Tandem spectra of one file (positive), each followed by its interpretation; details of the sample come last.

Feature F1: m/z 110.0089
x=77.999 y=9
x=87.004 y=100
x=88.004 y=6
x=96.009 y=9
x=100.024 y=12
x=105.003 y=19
Probably not a sample metabolite as such: magnesium adduct ion, MgC3H4NO2+. Confidence 0.94. Observed at 1.7 min.

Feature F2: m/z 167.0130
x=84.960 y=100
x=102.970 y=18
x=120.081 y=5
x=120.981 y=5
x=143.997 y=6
Likely inorganic or metal-containing ion. Confidence 0.80. Observed at 1.7 min.

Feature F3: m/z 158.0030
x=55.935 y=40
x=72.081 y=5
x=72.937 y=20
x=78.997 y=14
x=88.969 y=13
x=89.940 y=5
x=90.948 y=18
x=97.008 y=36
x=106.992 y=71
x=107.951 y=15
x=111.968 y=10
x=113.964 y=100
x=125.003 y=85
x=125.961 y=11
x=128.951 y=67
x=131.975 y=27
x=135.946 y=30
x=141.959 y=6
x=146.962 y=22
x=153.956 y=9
Likely inorganic or metal-containing ion. This scan alone may not settle the call. Confidence 0.78. Observed at 1.7 min.

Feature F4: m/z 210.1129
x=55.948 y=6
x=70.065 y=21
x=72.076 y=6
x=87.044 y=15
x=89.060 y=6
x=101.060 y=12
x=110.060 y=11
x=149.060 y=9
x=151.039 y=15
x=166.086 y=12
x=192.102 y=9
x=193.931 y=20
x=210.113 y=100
Ion formula probably C11H16NO3+. Confidence 0.73. Observed at 1.8 min.
Peak assignments: 70.065 = C4H8N+ | 87.044 = C4H7O2+ | 101.060 = C5H9O2+ | 110.060 = C6H8NO+ | 149.060 = C9H9O2+ | 151.039 = C8H7O3+ | 166.086 = C9H12NO2+ | 192.102 = C11H14NO2+ | 210.113 = C11H16NO3+ precursor

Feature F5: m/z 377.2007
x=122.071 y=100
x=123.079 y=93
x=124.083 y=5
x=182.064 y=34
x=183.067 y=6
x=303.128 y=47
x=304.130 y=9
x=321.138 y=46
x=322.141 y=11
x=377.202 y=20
Tentative formulas, best first: C19H29N4O2S+ (score 0.82, explains 72%). If right, neutral C19H28N4O2S, [M+H]+. If C19H29N4O2S+: main product ions: 321.138 C15H21N4O2S+, 303.128 C15H19N4OS+, 182.064 C9H12NOS+, 122.071 C6H8N3+. Mass differences fit C4H8 to 321.138. Observed at 1.8 min.

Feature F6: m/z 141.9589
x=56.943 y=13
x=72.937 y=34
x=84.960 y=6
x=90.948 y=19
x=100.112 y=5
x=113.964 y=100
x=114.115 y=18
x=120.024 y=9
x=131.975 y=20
Likely inorganic or metal-containing ion. Confidence 0.80. Observed at 1.8 min.

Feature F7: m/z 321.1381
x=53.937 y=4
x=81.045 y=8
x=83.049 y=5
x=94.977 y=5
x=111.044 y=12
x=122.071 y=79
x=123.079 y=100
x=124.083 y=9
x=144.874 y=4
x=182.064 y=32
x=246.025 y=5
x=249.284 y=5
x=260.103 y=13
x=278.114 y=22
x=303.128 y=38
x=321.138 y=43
Tentative formulas, best first: C15H21N4O2S+ (score 0.80, explains 64%). If right, neutral C15H20N4O2S, [M+H]+. If C15H21N4O2S+: main product ions: 303.128 C15H19N4OS+, 182.064 C9H12NOS+, 122.071 C6H8N3+, 111.044 C6H7O2+, 83.049 C5H7O+, 81.045 C4H5N2+. Mass differences fit H2O to 303.128. Observed at 1.8 min.

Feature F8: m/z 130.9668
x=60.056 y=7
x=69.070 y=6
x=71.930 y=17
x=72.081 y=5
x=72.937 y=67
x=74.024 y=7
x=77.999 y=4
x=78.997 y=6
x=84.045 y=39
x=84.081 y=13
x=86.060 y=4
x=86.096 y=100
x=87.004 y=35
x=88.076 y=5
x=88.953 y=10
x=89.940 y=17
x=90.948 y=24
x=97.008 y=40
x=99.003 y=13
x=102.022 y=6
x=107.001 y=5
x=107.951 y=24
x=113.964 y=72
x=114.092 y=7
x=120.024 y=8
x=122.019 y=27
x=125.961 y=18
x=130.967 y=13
Probably not a sample metabolite as such: iron adduct ion, FeC2H5NO2+. Confidence 0.97. Observed at 1.8 min.

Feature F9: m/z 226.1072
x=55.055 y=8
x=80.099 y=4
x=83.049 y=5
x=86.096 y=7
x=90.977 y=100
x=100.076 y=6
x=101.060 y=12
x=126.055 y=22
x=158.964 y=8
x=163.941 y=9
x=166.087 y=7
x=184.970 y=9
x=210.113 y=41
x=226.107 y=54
Ion formula probably C11H16NO4+. Observed at 1.8 min.

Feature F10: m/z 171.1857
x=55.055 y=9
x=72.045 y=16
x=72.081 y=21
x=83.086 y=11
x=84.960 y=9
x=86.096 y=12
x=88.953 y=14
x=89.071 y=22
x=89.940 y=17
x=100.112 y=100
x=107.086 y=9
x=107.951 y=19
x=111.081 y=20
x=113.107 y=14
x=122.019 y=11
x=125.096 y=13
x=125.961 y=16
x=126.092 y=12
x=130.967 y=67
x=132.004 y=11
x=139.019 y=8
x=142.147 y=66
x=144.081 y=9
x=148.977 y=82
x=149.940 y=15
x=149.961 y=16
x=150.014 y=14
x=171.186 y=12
C10H23N2+; most likely C10H22N2 as [M+H]+. No structure assigned. Much of the strong signal is not assigned to this ion. Observed at 1.8 min.

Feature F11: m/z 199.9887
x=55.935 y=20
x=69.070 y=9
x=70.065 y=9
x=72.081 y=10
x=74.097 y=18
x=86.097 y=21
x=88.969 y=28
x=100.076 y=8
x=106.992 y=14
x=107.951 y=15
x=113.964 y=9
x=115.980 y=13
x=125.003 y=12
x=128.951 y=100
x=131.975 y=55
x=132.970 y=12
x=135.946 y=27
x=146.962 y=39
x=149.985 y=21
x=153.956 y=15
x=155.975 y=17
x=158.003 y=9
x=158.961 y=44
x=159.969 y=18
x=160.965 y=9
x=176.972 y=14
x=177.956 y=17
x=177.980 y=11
Likely inorganic or metal-containing ion. Confidence 0.80. Observed at 1.9 min.

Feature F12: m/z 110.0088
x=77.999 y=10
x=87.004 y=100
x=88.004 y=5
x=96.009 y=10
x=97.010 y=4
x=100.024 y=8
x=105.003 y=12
Probably not a sample metabolite as such: magnesium adduct ion, MgC3H4NO2+. Confidence 0.94. Observed at 1.9 min.

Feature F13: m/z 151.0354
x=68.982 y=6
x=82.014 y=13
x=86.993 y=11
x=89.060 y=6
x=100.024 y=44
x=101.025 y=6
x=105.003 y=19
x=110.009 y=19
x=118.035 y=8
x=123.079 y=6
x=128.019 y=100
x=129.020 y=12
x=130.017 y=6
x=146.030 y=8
Probably not a sample metabolite as such: magnesium adduct ion, MgC5H7N2O2+. Confidence 0.79. Observed at 1.9 min.

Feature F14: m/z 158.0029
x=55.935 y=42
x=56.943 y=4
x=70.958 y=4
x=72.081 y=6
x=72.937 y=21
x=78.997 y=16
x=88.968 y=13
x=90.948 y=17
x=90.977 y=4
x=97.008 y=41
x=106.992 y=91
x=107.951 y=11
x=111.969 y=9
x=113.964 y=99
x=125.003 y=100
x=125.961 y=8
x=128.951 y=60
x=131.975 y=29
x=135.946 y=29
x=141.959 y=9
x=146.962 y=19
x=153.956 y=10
Probably not a sample metabolite as such: iron adduct ion, FeC5H10O2+. This scan alone may not settle the call. Confidence 0.94. Observed at 1.9 min.

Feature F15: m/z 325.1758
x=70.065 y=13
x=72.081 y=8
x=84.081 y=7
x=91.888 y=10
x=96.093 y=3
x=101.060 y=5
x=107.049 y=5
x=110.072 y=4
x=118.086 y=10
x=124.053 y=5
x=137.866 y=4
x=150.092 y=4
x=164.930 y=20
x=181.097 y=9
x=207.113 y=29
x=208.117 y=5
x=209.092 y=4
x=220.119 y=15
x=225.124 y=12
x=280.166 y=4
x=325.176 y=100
Ion formula probably C16H25N2O5+. This scan alone may not settle the call. Confidence 0.82. Observed at 1.9 min.
Peak assignments: 70.065 = C4H8N+ | 72.081 = C4H10N+ | 84.081 = C5H10N+ | 101.060 = C5H9O2+ | 107.049 = C7H7O+ | 118.086 = C5H12NO2+ | 124.053 = C7H8O2+• | 150.092 = C9H12NO+ | 181.097 = C9H13N2O2+ | 207.113 = C11H15N2O2+ | 209.092 = C10H13N2O3+ | 225.124 = C11H17N2O3+ | 325.176 = C16H25N2O5+ precursor

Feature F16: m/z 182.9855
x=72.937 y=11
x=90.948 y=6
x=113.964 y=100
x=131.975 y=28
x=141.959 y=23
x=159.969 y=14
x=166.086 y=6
Likely inorganic or metal-containing ion. Confidence 0.80. Observed at 2.0 min.

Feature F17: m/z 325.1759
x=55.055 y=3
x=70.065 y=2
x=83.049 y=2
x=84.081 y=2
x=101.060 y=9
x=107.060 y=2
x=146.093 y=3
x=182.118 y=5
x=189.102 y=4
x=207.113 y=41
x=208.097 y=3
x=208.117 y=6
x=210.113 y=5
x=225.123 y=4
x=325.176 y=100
Ion formula probably C16H25N2O5+. This scan alone may not settle the call. Confidence 0.82. Observed at 2.1 min.
Peak assignments: 55.055 = C4H7+ | 70.065 = C4H8N+ | 83.049 = C5H7O+ | 84.081 = C5H10N+ | 101.060 = C5H9O2+ | 107.060 = C6H7N2+ | 182.118 = C10H16NO2+ | 189.102 = C11H13N2O+ | 207.113 = C11H15N2O2+ | 208.097 = C11H14NO3+ | 210.113 = C11H16NO3+ | 225.123 = C11H17N2O3+ | 325.176 = C16H25N2O5+ precursor

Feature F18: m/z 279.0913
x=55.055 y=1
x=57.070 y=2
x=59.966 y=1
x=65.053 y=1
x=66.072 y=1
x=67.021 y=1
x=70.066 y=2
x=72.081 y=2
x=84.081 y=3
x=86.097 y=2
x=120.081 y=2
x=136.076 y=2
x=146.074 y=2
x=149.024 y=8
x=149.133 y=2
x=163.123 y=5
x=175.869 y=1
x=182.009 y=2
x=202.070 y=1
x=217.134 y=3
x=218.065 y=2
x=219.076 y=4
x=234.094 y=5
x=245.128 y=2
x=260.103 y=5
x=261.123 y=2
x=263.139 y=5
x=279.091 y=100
Low-mass fragments fit 163.123 C10H15N2+, 136.076 C8H10NO+, 120.081 C8H10N+, 86.097 C5H12N+, 84.081 C5H10N+, 72.081 C4H10N+, 70.066 C4H8N+, 57.070 C4H9+, 55.055 C4H7+. Commonly read as 136.076 (tyrosine immonium), 120.081 (phenylalanine immonium), 86.097 (leucine or isoleucine immonium), though other structures fit. Observed at 2.1 min.

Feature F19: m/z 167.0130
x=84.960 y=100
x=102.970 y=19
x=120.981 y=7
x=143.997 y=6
Likely inorganic or metal-containing ion. Confidence 0.80. Observed at 2.1 min.
